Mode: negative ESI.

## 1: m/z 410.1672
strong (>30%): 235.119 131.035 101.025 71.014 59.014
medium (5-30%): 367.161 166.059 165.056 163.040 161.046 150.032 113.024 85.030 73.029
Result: Ion formula probably C16H28NO11-. Estimated probability 0.81. Energy setting: 27.5.
Peak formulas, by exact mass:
  59.014 C2H3O2-
  71.014 C3H3O2-
  73.029 C3H5O2-
  85.030 C4H5O2-
  101.025 C4H5O3-
  113.024 C5H5O3-
  131.035 C5H7O4-
  150.032 C8H6O3-•
  161.046 C6H9O5-
  163.040 C9H7O3-
  165.056 C9H9O3-
  235.119 C10H19O6-
  367.161 C15H27O10-

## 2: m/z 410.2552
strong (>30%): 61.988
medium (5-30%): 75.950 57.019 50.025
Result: Ion formula probably C22H36NO6-. Estimated probability 0.89. Energy setting: 27.5.

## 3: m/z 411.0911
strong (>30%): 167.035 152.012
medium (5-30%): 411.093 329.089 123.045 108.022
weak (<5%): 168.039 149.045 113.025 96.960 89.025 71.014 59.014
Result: Small ions: 123.045 C7H7O2-. Energy setting: 27.5.

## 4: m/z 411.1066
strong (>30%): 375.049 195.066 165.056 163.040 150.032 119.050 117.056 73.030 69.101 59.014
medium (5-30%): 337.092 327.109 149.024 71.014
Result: Ion formula probably C16H24ClO10-. Estimated probability 0.56. Energy setting: 27.5.
Peak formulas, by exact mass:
  59.014 C2H3O2-
  71.014 C3H3O2-
  73.030 C3H5O2-
  117.056 C5H9O3-
  119.050 C8H7O-
  149.024 C8H5O3-
  150.032 C8H6O3-•
  163.040 C9H7O3-
  165.056 C9H9O3-
  195.066 C10H11O4-
  327.109 C15H19O8-
Possible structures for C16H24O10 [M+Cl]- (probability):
  CC12CC3(O)OC(O1)C1(CO)C3CC21OC1OC(CO)C(O)C(O)C1O 14%
  Guaiacylglycerol 2-glucoside, COc1cc(C(O)C(CO)OC2OC(CO)C(O)C(O)C2O)ccc1O 5%
  not listed 81%

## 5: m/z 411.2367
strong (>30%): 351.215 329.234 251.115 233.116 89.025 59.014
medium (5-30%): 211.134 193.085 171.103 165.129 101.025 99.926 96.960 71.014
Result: Losses from the precursor: C2H4O2 to 351.215. Small ions: 171.103 C9H15O3-, 165.129 C11H17O-, 101.025 C4H5O3-, 89.025 C3H5O3-, 71.014 C3H3O2-, 59.014 C2H3O2-. Energy setting: 27.5.

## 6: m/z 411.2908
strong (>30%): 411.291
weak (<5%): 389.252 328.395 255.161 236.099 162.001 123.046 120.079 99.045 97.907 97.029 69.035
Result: The ion is C27H39O3-. Estimated probability 0.99. Energy setting: 27.5.
Peak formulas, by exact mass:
  69.035 C4H5O-
  97.029 C5H5O2-
  99.045 C5H7O2-
  123.046 C7H7O2-
  411.291 C27H39O3- precursor
Possible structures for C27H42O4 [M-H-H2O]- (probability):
  Hecogenin, CC1CCC2(OC1)OC1CC3C4CCC5CC(O)CCC5(C)C4CC(=O)C3(C)C1C2C 30%
  not listed 70%

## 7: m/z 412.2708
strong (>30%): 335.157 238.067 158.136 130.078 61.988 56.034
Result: Ion formula probably C22H38NO6-. Some main peaks are unassigned, so the spectrum may be mixed. Energy setting: 27.5.

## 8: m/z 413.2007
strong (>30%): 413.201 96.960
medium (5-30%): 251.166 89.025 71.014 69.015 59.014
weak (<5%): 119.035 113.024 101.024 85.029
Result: Ion C21H33O6S-, likely [M-H]- of C21H34O6S; structure open. Estimated probability 0.82. Energy setting: 27.5.
Peak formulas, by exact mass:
  59.014 C2H3O2-
  71.014 C3H3O2-
  89.025 C3H5O3-
  96.960 HO4S-
  101.024 C4H5O3-
  251.166 C15H23O3-
  413.201 C21H33O6S- precursor
Possible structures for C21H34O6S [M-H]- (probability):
  CC(O)C1(O)CCC2C3CC=C4CC(OS(=O)(=O)O)CCC4(C)C3CCC21C 11%
  N-Palmitoyl Arginine, CC12CCC3C(CCC4CCCCC43C)C1CCC2=CC(O)(O)OS(=O)(=O)O 6%
  not listed 83%

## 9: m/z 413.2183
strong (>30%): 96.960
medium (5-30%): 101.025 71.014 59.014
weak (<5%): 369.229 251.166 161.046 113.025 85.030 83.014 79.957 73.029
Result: Small ions: 101.025 C4H5O3-, 71.014 C3H3O2-, 59.014 C2H3O2-. Energy setting: 27.5.

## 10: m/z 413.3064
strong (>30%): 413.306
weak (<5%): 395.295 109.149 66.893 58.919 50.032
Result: Ion C27H41O3-, likely [M-H]- of C27H42O3; structure open. Energy setting: 27.5.

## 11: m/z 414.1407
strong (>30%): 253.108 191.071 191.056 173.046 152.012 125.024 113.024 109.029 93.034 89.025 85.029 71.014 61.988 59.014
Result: Ion formula probably C18H24NO10-. Estimated probability 0.88. Energy setting: 27.5.
Peak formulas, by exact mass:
  59.014 C2H3O2-
  71.014 C3H3O2-
  85.029 C4H5O2-
  89.025 C3H5O3-
  93.034 C6H5O-
  109.029 C6H5O2-
  113.024 C5H5O3-
  125.024 C6H5O3-
  152.012 C7H4O4-•
  173.046 C7H9O5-
  191.056 C7H11O6-
  191.071 C11H11O3-
  253.108 C13H17O5-

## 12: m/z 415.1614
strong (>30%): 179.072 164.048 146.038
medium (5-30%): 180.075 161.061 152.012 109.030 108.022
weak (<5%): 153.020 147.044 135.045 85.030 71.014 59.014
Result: [M-H]- of C19H28O10; a weak lead is COc1cc(C=CCO)ccc1OC(CO)COC1OC(CO)C(O)C(O)C1O or something close to it. Estimated probability 0.52. Energy setting: 27.5.
Peak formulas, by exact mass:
  108.022 C6H4O2-•
  109.030 C6H5O2-
  146.038 C9H6O2-•
  153.020 C7H5O4-
  161.061 C10H9O2-
  164.048 C9H8O3-•
  179.072 C10H11O3-
Possible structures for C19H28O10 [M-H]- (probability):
  COc1cc(C=CCO)ccc1OC(CO)COC1OC(CO)C(O)C(O)C1O 32%
  not listed 68%

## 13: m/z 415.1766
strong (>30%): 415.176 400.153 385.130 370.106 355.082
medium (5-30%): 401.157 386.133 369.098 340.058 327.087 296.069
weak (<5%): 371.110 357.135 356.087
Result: Ion C23H27O7-, likely [M-H]- of C23H28O7; structure open. Estimated probability 0.84. Energy setting: 27.5.
Peak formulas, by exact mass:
  357.135 C20H21O6-
  385.130 C21H21O7-
  400.153 C22H24O7-•
  415.176 C23H27O7- precursor

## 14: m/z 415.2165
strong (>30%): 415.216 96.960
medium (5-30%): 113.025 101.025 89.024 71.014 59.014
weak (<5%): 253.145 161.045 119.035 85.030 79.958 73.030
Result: Ion formula probably C21H35O6S-. Estimated probability 0.54. Energy setting: 27.5.
Peak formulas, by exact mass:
  59.014 C2H3O2-
  71.014 C3H3O2-
  85.030 C4H5O2-
  89.024 C3H5O3-
  96.960 HO4S-
  101.025 C4H5O3-
  113.025 C5H5O3-
  161.045 C6H9O5-
  415.216 C21H35O6S- precursor
Possible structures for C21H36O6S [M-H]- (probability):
  CC(OS(=O)(=O)O)C1CCC2C3CC(O)C4CC(O)CCC4(C)C3CCC12C 8%
  CC(O)(OS(=O)(=O)O)C1CCC2C3CCC4CC(O)CCC4(C)C3CCC21C 7%
  CC12CCC(OS(=O)(=O)O)CC1CCC1C2CCC2(C)C(C(O)CO)CCC12 6%
  CC(OS(=O)(=O)O)C1(O)CCC2C3CCC4CC(O)CCC4(C)C3CCC21C 6%
  CC(O)C1CCC2C3CCC4CC(O)(OS(=O)(=O)O)CCC4(C)C3CCC12C 5%
  not listed 68%

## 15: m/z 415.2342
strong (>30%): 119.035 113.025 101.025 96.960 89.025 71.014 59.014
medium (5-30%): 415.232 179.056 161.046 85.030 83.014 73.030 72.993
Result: Ion C21H35O8-, likely [M-H]- of C21H36O8; structure open. Likely class: Prenol lipids. Estimated probability 0.95. Energy setting: 27.5.
Peak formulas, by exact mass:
  59.014 C2H3O2-
  71.014 C3H3O2-
  72.993 C2HO3-
  73.030 C3H5O2-
  83.014 C4H3O2-
  85.030 C4H5O2-
  89.025 C3H5O3-
  101.025 C4H5O3-
  113.025 C5H5O3-
  119.035 C4H7O4-
  161.046 C6H9O5-
  179.056 C6H11O6-
  415.232 C21H35O8- precursor

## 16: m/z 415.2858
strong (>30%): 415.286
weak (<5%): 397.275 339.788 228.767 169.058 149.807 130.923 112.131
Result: Ion formula probably C26H39O4-. Energy setting: 27.5.

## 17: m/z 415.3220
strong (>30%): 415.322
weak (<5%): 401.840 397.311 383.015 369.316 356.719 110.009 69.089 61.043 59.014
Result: The ion is C27H43O3-. Energy setting: 27.5.

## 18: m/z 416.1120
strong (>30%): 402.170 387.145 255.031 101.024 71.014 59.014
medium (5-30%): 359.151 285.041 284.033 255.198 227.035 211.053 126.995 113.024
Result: Small ions: 113.024 C5H5O3-, 101.024 C4H5O3-, 71.014 C3H3O2-, 59.014 C2H3O2-. Energy setting: 27.5.

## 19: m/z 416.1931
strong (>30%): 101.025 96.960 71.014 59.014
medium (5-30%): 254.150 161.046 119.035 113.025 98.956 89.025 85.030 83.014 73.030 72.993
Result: The ion is C19H30NO9-. Estimated probability 0.98. Energy setting: 27.5.
Peak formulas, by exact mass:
  59.014 C2H3O2-
  71.014 C3H3O2-
  72.993 C2HO3-
  73.030 C3H5O2-
  83.014 C4H3O2-
  85.030 C4H5O2-
  89.025 C3H5O3-
  101.025 C4H5O3-
  113.025 C5H5O3-
  119.035 C4H7O4-
  161.046 C6H9O5-

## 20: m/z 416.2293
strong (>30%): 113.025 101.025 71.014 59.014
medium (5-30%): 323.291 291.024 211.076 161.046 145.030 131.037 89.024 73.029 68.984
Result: Ion C20H34NO8-, likely [M-H]- of C20H35NO8; structure open. Estimated probability 0.72. Energy setting: 27.5.
Peak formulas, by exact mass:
  59.014 C2H3O2-
  71.014 C3H3O2-
  73.029 C3H5O2-
  89.024 C3H5O3-
  101.025 C4H5O3-
  113.025 C5H5O3-
  145.030 C9H5O2-
  161.046 C6H9O5-
  211.076 C14H11O2-

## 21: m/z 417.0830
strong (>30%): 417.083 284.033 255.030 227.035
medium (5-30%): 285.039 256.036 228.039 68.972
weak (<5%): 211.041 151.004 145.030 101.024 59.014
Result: [M-H]- of C20H18O10; probably Juglanin, O=c1c(OC2OC(CO)C(O)C2O)c(-c2ccc(O)cc2)oc2cc(O)cc(O)c12 or a near isomer. Likely class: Flavonoids. Estimated probability 0.85. Energy setting: 27.5.
Peak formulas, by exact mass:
  227.035 C13H7O4-
  284.033 C15H8O6-•
  417.083 C20H17O10- precursor
Possible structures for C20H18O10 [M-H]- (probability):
  Juglanin, O=c1c(OC2OC(CO)C(O)C2O)c(-c2ccc(O)cc2)oc2cc(O)cc(O)c12 20%
  Kaempferol-3-O-arabinoside, O=c1c(OC2OCC(O)C(O)C2O)c(-c2ccc(O)cc2)oc2cc(O)cc(O)c12 14%
  not listed 66%

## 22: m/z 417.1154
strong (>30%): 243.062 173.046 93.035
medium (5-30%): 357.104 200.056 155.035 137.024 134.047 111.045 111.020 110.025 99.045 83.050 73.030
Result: Tentative formulas, best first: C16H21N2O11- (score 0.86, explains 89%). Top candidate: [M-H]- of C16H22N2O11. If C16H21N2O11-: peaks explained: 243.062 C9H11N2O6-, 200.056 C8H10NO5-, 173.046 C7H9O5-, 155.035 C7H7O4-, 137.024 C7H5O3-, 111.045 C6H7O2-, 111.020 C4H3N2O2-, 110.025 C5H4NO2-, 99.045 C5H7O2-, 93.035 C6H5O-, 83.050 C5H7O-, 73.030 C3H5O2-. Energy setting: 27.5.

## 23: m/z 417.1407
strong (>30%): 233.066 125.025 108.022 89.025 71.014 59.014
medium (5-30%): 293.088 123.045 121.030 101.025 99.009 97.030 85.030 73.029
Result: [M-H]- of C18H26O11; a weak lead is COc1ccc(OC2OC(COC3OCC(O)(CO)C3O)C(O)C(O)C2O)cc1 or something close to it. Estimated probability 0.52. Energy setting: 27.5.
Peak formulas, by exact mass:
  59.014 C2H3O2-
  71.014 C3H3O2-
  73.029 C3H5O2-
  85.030 C4H5O2-
  89.025 C3H5O3-
  97.030 C5H5O2-
  99.009 C4H3O3-
  101.025 C4H5O3-
  108.022 C6H4O2-•
  121.030 C7H5O2-
  123.045 C7H7O2-
  125.025 C6H5O3-
  233.066 C9H13O7-
  293.088 C11H17O9-
Possible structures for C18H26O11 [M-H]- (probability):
  COc1ccc(OC2OC(COC3OCC(O)(CO)C3O)C(O)C(O)C2O)cc1 9%
  Orcinol 1-O-apiofuranosyl-(1->6)-glucopyranoside, Cc1cc(O)cc(OC2OC(COC3OCC(O)(CO)C3O)C(O)C(O)C2O)c1 7%
  not listed 84%

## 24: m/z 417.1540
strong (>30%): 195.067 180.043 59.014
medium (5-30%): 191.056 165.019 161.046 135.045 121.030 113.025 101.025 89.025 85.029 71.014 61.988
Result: Small ions: 161.046 C6H9O5-, 113.025 C5H5O3-, 101.025 C4H5O3-, 89.025 C3H5O3-, 85.029 C4H5O2-, 71.014 C3H3O2-, 59.014 C2H3O2-. Energy setting: 27.5.

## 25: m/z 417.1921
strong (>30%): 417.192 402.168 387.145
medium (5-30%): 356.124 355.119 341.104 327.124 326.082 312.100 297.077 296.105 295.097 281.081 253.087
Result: Ion formula probably C23H29O7-. Estimated probability 0.85. Energy setting: 27.5.
Peak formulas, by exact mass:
  253.087 C16H13O3-
  296.105 C18H16O4-•
  327.124 C19H19O5-
  355.119 C20H19O6-
  387.145 C21H23O7-
  402.168 C22H26O7-•
  417.192 C23H29O7- precursor

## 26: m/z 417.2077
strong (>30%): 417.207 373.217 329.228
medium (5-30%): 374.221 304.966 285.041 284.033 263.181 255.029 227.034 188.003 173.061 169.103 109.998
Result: Ion formula probably C27H29O4-. Estimated probability 0.64. Energy setting: 27.5.
Peak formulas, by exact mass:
  169.103 C13H13-
  173.061 C11H9O2-
  263.181 C20H23-
  329.228 C25H29-
  373.217 C26H29O2-
  417.207 C27H29O4- precursor

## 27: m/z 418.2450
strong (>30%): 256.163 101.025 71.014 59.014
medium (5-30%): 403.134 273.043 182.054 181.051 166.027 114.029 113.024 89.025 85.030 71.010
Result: Ion formula probably C20H36NO8-. Estimated probability 0.81. Energy setting: 27.5.
Peak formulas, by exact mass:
  59.014 C2H3O2-
  71.014 C3H3O2-
  85.030 C4H5O2-
  89.025 C3H5O3-
  101.025 C4H5O3-
  113.024 C5H5O3-
  166.027 C8H6O4-•
  181.051 C9H9O4-

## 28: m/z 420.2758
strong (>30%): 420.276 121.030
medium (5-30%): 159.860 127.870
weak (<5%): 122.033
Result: Ion formula probably C24H38NO5-. Estimated probability 0.71. Energy setting: 27.5.
Peak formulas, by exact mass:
  121.030 C7H5O2-
  420.276 C24H38NO5- precursor

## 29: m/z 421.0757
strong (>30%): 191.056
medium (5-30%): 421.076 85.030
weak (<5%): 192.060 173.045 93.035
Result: Tentative formulas, best first: C12H22O14P- (score 0.87, explains 92%). Top candidate: [M-H]- of C12H23O14P. If C12H22O14P-: main product ions: 191.056 C7H11O6-, 93.035 C6H5O-, 85.030 C4H5O2-. Energy setting: 27.5.

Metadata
Organism listed for the study: Schisandra chinensis
MS platform: Q Exactive
Dataset: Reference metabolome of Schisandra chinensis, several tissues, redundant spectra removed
